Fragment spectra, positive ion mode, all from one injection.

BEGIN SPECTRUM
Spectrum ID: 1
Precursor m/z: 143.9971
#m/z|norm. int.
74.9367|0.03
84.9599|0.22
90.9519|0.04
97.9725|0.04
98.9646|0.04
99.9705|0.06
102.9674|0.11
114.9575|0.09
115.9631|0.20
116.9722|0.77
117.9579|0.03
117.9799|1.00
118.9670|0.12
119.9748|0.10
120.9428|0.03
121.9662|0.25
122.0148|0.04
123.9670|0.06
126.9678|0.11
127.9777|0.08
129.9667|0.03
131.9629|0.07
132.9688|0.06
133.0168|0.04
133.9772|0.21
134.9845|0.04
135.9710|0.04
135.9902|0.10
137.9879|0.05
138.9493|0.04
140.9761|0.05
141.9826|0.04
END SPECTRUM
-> Likely inorganic or metal-containing ion. Eluted at 616 s.

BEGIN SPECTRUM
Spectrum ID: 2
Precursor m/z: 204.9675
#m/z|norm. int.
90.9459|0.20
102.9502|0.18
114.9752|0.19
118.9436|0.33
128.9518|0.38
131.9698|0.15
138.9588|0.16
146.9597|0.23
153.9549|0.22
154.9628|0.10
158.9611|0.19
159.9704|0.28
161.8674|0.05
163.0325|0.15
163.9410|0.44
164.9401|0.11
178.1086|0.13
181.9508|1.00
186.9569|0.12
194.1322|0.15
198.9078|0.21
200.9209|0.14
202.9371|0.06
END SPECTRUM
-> Likely inorganic or metal-containing ion. This scan alone may not settle the call. Eluted at 623 s.

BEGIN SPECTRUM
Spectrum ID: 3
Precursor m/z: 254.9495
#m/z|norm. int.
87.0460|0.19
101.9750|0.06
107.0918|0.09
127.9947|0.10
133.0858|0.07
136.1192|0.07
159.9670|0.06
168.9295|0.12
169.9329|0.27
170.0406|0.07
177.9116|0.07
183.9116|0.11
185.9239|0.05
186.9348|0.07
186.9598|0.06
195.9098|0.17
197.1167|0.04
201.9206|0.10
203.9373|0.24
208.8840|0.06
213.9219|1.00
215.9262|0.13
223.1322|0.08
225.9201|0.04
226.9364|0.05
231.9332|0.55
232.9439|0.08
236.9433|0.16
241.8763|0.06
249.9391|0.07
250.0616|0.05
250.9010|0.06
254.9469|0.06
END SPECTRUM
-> Likely inorganic or metal-containing ion. Eluted at 629 s.

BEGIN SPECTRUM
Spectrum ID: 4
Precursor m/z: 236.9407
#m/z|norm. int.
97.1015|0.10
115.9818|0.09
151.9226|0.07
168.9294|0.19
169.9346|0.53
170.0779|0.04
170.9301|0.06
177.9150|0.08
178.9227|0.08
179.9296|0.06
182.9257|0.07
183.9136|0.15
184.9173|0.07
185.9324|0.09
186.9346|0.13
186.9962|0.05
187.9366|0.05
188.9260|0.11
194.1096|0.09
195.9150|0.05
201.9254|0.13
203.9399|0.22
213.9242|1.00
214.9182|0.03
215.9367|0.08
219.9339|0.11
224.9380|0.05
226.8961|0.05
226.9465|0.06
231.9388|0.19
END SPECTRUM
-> Likely inorganic or metal-containing ion. Eluted at 632 s.

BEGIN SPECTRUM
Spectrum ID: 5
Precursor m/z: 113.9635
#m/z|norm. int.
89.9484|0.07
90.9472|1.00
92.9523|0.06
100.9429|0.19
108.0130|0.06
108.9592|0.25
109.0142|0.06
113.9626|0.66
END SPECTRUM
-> Likely inorganic or metal-containing ion. Eluted at 617 s.

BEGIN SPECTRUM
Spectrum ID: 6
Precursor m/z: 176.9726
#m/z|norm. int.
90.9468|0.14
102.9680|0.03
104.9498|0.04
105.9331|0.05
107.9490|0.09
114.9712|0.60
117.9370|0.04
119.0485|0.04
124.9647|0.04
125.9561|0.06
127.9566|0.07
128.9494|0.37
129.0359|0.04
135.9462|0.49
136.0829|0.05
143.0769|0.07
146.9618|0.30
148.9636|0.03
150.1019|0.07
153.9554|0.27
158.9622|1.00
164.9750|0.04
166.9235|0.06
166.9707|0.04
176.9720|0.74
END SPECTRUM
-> Likely inorganic or metal-containing ion. Eluted at 622 s.

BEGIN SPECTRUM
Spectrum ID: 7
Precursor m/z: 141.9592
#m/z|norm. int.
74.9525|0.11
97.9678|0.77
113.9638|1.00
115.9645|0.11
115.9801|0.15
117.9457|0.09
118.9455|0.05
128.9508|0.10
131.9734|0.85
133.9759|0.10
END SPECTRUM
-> Likely inorganic or metal-containing ion. Eluted at 630 s.

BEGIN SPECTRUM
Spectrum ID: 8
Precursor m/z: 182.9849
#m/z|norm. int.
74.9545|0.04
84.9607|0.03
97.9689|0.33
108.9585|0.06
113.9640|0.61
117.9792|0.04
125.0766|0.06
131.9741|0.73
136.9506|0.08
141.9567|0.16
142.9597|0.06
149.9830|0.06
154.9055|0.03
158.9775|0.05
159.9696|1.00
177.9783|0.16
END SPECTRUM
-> Likely inorganic or metal-containing ion. Eluted at 619 s.

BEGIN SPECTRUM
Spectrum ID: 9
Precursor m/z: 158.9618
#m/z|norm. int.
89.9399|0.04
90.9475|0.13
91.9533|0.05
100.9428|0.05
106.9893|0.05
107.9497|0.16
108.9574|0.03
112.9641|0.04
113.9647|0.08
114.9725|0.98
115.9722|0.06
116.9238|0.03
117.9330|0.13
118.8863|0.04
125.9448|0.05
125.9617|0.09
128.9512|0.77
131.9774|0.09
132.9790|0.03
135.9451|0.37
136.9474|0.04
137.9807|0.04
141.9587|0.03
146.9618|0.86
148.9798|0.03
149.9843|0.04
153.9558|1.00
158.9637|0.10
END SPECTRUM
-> Likely inorganic or metal-containing ion. Eluted at 621 s.

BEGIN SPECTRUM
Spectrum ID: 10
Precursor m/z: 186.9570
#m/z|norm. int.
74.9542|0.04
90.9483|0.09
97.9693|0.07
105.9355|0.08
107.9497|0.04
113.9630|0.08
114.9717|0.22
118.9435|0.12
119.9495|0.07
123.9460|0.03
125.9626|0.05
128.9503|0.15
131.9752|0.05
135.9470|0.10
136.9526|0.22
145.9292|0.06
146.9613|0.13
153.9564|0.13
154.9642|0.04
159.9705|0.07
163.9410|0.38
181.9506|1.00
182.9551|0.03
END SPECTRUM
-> Likely inorganic or metal-containing ion. Eluted at 623 s.

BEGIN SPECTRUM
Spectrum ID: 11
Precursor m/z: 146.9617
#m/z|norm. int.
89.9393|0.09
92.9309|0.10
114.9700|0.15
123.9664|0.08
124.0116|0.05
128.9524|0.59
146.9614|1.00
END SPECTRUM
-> Likely inorganic or metal-containing ion. Eluted at 628 s.

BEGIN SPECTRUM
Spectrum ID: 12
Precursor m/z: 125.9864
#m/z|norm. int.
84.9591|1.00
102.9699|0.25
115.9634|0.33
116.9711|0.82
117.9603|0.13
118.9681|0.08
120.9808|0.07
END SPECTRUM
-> Likely inorganic or metal-containing ion. Eluted at 616 s.

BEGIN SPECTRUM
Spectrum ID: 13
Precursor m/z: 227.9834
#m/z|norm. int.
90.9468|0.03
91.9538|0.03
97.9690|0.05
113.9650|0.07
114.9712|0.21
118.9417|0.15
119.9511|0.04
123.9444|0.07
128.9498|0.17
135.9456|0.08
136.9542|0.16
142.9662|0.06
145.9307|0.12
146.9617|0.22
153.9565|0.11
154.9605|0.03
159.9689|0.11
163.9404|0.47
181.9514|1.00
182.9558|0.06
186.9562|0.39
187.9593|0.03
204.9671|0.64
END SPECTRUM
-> Likely inorganic or metal-containing ion. Eluted at 627 s.

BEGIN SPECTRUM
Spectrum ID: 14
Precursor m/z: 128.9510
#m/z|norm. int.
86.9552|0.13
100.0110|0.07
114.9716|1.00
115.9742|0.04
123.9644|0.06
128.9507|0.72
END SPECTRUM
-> Likely inorganic or metal-containing ion. Eluted at 626 s.

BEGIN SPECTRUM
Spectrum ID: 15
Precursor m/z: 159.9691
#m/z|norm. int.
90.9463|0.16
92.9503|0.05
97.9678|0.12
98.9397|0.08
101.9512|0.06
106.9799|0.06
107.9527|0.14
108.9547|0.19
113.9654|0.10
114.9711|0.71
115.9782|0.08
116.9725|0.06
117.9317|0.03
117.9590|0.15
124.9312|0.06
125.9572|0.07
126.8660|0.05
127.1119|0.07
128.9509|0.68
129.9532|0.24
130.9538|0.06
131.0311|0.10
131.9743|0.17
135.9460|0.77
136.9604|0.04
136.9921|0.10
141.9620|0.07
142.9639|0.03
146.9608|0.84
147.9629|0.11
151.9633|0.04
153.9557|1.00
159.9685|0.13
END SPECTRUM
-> Likely inorganic or metal-containing ion. Eluted at 620 s.

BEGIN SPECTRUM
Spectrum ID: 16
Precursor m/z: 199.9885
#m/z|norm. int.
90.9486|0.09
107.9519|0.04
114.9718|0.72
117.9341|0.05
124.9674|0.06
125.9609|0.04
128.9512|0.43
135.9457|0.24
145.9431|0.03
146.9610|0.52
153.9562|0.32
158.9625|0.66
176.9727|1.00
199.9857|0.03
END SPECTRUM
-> Likely inorganic or metal-containing ion. Eluted at 624 s.

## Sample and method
Sample origin: Homo sapiens
Acquired on: maXis
Extract: 90% ethanol
Material: feces (swab extract)
Study: AMG 500 09202016
